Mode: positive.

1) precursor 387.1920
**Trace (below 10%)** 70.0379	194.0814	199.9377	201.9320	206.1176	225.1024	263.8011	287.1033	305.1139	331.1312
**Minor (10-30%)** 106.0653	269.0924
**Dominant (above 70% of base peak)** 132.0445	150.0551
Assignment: Ion C21H27N2O5+, likely [M+H]+ of C21H26N2O5; structure open. Class: Benzene and substituted derivatives. Retention time: 10.2 min.
Peak assignments: 106.0653: C7H8N+ | 132.0445: C8H6NO+ | 150.0551: C8H8NO2+ | 194.0814: C10H12NO3+ | 206.1176: C12H16NO2+ | 269.0924: C15H13N2O3+ | 287.1033: C15H15N2O4+

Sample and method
Instrument: Q Exactive
Preparation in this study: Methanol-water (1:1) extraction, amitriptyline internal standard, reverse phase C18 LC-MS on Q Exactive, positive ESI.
Sample metadata: method: C18 reverse phase, positive ESI, Q Exactive; time: 12 h; treatment: none (BHI only); run type: medium control; extract: methanol-water (1:1); setting: anaerobic; medium: diluted BHI
Title: Bacteroides thetaiotaomicron
